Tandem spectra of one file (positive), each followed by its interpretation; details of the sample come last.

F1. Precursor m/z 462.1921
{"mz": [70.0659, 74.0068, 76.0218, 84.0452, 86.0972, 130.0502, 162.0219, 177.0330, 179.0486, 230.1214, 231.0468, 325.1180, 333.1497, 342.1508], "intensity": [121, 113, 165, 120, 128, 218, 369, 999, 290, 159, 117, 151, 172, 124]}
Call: Losses from the precursor: C5H7NO3 to 333.1497. Fragments: 333.1497 C14H25N2O5S+, 325.1180 C18H17N2O4+, 230.1214 C11H20NO2S+, 162.0219 C5H8NO3S+, 130.0502 C5H8NO3+, 76.0218 C2H6NS+. Likely formula C19H31N3O8S ([M+H]+, ion C19H32N3O8S+). Class: Carboxylic acids and derivatives. Observed at 2.9 min.

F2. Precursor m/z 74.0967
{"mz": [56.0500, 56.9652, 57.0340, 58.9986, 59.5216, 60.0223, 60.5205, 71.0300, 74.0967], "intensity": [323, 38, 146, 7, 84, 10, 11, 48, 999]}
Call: Tentative composition C4H12N+. A better scan would help confirm this. Observed at 2.6 min.

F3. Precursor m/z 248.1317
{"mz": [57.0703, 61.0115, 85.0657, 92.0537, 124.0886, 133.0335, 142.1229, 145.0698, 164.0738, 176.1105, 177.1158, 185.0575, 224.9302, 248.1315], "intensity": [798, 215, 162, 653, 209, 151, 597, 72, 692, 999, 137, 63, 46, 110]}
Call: Ranked ion formulas (unconfirmed): C11H22NO3S+ (73% of fragment height). The first would be C11H21NO3S as [M+H]+. Assuming C11H22NO3S+: fragments: 176.1105 C8H18NOS+, 164.0738 C6H14NO2S+, 57.0703 C4H9+. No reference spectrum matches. Observed at 3.0 min.

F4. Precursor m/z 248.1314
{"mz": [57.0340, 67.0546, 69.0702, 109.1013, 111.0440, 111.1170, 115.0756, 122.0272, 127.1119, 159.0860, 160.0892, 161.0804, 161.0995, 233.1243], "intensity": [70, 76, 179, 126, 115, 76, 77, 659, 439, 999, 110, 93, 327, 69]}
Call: Fragments: 161.0995 C8H17OS+, 127.1119 C8H15O+, 122.0272 C3H8NO2S+, 69.0702 C5H9+. Likely formula C11H21NO3S ([M+H]+, ion C11H22NO3S+). Class: Carboxylic acids and derivatives. Observed at 2.6 min.
Possible structures for C11H21NO3S [M+H]+ (probability): 0.16 CCCCCC(=O)CCSCC(N)C(=O)O (in silico) | 0.84 other

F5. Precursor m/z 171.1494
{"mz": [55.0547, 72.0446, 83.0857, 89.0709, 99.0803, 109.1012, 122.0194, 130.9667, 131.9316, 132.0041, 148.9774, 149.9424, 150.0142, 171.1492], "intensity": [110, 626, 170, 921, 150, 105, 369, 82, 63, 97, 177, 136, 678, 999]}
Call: Peaks explained: 89.0709 C3H9N2O+, 72.0446 C3H6NO+. Tentatively 3-Cyclohexyl-1,1-dimethylurea, CN(C)C(=O)NC1CCCCC1 (C9H18N2O, [M+H]+). Observed at 2.9 min.
Possible structures for C9H18N2O [M+H]+ (probability): 0.61 3-Cyclohexyl-1,1-dimethylurea, CN(C)C(=O)NC1CCCCC1 | 0.39 other

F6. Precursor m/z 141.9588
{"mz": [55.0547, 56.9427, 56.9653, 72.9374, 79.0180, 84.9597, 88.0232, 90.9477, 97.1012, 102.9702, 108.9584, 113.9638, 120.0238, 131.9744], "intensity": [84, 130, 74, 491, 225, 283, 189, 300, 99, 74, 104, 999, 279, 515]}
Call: Likely inorganic or metal-containing ion. Observed at 2.8 min.

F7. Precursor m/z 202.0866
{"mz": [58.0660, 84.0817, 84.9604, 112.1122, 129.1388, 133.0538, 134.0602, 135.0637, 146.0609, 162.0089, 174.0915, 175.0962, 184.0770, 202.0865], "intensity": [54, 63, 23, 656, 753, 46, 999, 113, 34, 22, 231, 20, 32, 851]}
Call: Losses from the precursor: CO to 174.0915. Fragment formulas: 174.0915 C11H12NO+, 134.0602 C8H8NO+. The ion is C12H12NO2+. Observed at 2.6 min.

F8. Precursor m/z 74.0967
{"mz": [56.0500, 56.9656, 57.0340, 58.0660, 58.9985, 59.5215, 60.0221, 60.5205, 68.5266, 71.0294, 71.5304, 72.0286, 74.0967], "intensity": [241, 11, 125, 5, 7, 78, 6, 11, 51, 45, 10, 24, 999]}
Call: Tentative composition C4H12N+. A better scan would help confirm this. Observed at 3.1 min.

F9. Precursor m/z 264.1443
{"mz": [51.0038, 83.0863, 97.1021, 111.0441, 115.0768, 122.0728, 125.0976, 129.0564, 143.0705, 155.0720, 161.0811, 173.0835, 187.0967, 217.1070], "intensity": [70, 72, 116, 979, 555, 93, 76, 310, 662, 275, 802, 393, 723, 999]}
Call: Fragment formulas: 217.1070 C10H17O5+, 187.0967 C9H15O4+, 161.0811 C7H13O4+, 143.0705 C7H11O3+, 111.0441 C6H7O2+, 97.1021 C7H13+. Tentative composition C11H22NO6+. Observed at 2.6 min.

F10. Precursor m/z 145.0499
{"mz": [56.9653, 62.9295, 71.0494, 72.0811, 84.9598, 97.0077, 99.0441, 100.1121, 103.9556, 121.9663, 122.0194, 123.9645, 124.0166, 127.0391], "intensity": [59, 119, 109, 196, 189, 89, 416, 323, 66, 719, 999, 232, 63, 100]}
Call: Losses from the precursor: CH2O2 to 99.0441, C2H2O3 to 71.0494. Fragments: 127.0391 C6H7O3+, 99.0441 C5H7O2+, 71.0494 C4H7O+. The ion is C6H9O4+. Much of the strong signal is not assigned to this ion. Observed at 2.8 min.

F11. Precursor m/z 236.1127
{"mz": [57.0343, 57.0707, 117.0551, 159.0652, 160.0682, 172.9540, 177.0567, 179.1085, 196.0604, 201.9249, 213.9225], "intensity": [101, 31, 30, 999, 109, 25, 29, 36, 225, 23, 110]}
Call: Fragments: 159.0652 C7H11O4+, 57.0343 C3H5O+. Likely triacetin, CC(=O)OCC(COC(C)=O)OC(C)=O (C9H14O6, [M+NH4]+). Observed at 2.6 min.
Possible structures for C9H14O6 [M+NH4]+ (probability): 0.74 triacetin, CC(=O)OCC(COC(C)=O)OC(C)=O | 0.09 1,1-diacetyloxypropan-2-yl acetate, CC(=O)OC(C)C(OC(C)=O)OC(C)=O | 0.04 2,2-diacetyloxypropyl acetate, CC(=O)OCC(C)(OC(C)=O)OC(C)=O | 0.13 other

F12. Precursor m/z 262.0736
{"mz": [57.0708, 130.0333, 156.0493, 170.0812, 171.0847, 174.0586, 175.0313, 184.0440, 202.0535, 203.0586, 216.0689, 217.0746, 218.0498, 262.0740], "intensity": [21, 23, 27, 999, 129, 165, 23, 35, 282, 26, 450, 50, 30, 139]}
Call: Losses from the precursor: CH2O2 to 216.0689, C2H4O2 to 202.0535. Fragment formulas: 216.0689 C9H14NO3S+, 202.0535 C8H12NO3S+, 174.0586 C7H12NO2S+, 170.0812 C8H12NO3+. Tentative composition C10H16NO5S+. Observed at 2.7 min.

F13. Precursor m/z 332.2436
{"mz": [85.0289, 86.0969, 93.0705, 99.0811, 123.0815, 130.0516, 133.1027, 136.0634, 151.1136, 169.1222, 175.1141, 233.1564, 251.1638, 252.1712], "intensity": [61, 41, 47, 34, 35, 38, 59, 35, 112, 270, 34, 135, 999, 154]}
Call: Fragment formulas: 251.1638 C15H23O3+, 169.1222 C10H17O2+. Likely formula C17H30O5 ([M+NH4]+, ion C17H34NO5+). Observed at 2.7 min.
Possible structures for C17H30O5 [M+NH4]+ (probability): 0.10 CCOC(=O)C=C(C)CCC(O)C1(C)CCC(C(C)(C)O)O1 | 0.90 other

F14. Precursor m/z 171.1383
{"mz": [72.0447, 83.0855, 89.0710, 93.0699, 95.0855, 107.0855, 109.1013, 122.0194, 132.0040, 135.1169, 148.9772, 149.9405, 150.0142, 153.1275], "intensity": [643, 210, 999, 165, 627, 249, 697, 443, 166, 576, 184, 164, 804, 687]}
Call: Losses from the precursor: H2O to 153.1275, 2 H2O to 135.1169. Assigned ions: 153.1275 C10H17O+, 135.1169 C10H15+, 109.1013 C8H13+, 107.0855 C8H11+, 95.0855 C7H11+, 83.0855 C6H11+. The ion is C10H19O2+. Observed at 3.2 min.

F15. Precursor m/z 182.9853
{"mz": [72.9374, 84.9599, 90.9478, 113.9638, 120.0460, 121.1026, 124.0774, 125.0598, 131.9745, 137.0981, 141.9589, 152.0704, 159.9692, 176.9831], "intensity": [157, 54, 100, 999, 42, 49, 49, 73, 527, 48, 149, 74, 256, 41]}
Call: Likely inorganic or metal-containing ion. Observed at 2.6 min.

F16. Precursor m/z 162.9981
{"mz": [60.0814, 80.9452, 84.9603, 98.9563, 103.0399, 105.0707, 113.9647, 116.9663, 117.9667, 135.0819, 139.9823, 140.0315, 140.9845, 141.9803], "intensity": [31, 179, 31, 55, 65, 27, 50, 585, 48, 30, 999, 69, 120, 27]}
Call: Likely inorganic or metal-containing ion. Observed at 2.9 min.

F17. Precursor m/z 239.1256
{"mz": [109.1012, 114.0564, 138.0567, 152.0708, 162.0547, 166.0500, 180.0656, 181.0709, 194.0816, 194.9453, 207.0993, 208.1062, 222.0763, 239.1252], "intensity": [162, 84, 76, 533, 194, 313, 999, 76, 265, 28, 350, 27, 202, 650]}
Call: Losses from the precursor: CH4O to 207.0993. The ion is C11H20NaO4+. A better scan would help confirm this. Much of the strong signal is not assigned to this ion. Observed at 2.8 min.

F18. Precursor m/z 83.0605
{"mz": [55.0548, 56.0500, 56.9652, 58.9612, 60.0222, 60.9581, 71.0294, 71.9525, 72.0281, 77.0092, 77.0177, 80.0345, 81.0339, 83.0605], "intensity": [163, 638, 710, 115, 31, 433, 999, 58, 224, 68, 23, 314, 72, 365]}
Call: Losses from the precursor: HCN to 56.0500. Tentative composition C4H7N2+. The call may need more than this one scan. Much of the strong signal is not assigned to this ion. Observed at 2.7 min.

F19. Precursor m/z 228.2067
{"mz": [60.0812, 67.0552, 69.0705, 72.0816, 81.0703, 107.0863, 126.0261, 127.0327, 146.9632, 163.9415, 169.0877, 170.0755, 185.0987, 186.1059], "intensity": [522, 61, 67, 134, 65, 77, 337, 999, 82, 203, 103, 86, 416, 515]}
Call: Low-mass fragments fit 72.0816 C4H10N+, 69.0705 C5H9+, 60.0812 C3H10N+. No confident formula. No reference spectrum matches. Observed at 3.0 min.

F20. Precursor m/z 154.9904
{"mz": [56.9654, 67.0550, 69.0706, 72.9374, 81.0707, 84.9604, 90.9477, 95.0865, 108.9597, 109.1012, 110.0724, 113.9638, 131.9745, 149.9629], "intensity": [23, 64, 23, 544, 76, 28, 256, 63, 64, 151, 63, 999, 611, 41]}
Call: Likely inorganic or metal-containing ion. Observed at 2.9 min.

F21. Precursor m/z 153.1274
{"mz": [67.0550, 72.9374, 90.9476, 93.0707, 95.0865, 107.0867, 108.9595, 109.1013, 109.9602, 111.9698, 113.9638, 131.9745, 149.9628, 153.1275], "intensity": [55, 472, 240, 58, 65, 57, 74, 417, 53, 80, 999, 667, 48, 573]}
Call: Fragments: 109.1013 C8H13+, 95.0865 C7H11+, 93.0707 C7H9+. The ion is C10H17O+. Much of the strong signal is not assigned to this ion. Observed at 3.2 min.

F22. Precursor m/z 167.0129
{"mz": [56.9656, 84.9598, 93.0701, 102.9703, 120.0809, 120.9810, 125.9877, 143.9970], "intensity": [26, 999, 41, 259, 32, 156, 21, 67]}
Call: Likely inorganic or metal-containing ion. Observed at 3.1 min.

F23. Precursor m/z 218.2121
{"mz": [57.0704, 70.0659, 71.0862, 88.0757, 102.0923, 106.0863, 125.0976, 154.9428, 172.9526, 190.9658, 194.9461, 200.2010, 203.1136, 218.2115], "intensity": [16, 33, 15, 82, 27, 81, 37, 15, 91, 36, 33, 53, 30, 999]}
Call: Losses from the precursor: H2O to 200.2010. Assigned ions: 200.2010 C12H26NO+, 71.0862 C5H11+, 57.0704 C4H9+. The ion is C12H28NO2+. Observed at 2.9 min.

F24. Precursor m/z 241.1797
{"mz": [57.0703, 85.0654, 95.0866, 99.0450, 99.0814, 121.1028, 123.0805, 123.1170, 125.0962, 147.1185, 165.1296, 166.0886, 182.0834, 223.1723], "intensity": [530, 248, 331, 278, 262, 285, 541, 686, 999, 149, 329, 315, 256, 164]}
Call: Peaks explained: 125.0962 C8H13O+, 123.1170 C9H15+. Likely formula C14H24O3 ([M+H]+, ion C14H25O3+). Observed at 3.0 min.

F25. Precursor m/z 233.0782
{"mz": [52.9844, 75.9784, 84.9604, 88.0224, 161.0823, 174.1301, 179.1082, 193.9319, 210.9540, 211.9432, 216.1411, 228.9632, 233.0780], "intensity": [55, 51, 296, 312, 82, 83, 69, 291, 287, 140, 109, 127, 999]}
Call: The ion is C11H14NaO4+. This ion alone may not settle the call. Much of the strong signal is not assigned to this ion. Observed at 3.0 min.

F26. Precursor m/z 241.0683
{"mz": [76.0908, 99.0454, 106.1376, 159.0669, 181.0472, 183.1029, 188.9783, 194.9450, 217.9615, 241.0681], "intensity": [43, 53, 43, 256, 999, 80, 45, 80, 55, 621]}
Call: Losses from the precursor: C2H4O2 to 181.0472. Likely triacetin, CC(=O)OCC(COC(C)=O)OC(C)=O (C9H14O6, [M+Na]+). A better scan would help confirm this. Observed at 2.6 min.
Possible structures for C9H14O6 [M+Na]+ (probability): 0.84 triacetin, CC(=O)OCC(COC(C)=O)OC(C)=O | 0.16 other

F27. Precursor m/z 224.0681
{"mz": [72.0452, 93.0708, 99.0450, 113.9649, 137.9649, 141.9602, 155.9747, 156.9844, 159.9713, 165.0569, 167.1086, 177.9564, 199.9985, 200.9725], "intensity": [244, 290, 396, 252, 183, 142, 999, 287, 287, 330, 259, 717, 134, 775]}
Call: The ion is C12H11NNaO2+. This ion alone may not settle the call. Much of the strong signal is not assigned to this ion. Observed at 2.6 min.

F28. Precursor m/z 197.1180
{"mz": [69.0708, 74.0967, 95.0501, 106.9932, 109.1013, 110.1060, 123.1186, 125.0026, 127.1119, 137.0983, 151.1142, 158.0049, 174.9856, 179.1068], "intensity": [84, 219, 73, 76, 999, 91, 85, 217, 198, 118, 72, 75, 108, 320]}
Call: Losses from the precursor: H2O to 179.1068. Fragment formulas: 179.1068 C11H15O2+, 127.1119 C8H15O+, 109.1013 C8H13+, 95.0501 C6H7O+, 69.0708 C5H9+. Tentative composition C11H17O3+. Observed at 2.7 min.

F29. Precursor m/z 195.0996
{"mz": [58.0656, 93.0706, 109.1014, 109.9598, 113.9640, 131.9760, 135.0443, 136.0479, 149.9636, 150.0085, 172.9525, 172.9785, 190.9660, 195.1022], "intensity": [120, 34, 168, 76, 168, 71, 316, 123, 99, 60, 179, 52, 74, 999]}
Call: Fragment formulas: 135.0443 C8H7O2+, 109.1014 C8H13+, 93.0706 C7H9+. Likely formula C11H14O3 ([M+H]+, ion C11H15O3+). Observed at 2.8 min.

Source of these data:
Organism or sample type: Mus musculus
Acquired on: Q-Exactive
Preparation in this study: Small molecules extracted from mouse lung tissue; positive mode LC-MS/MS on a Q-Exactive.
Method: positive mode LC-MS/MS, Q-Exactive
Setting: In chamber
Material: lung tissue
Treatment: intermittent hypoxia/hypercapnia (IHH)
Genotype: LDLR knockout
Latitude and longitude as deposited: 32.84 N, 117.26 W
Time: 6 weeks
Medium: high-fat diet
Dataset: Mouse Lung Tissue Extract
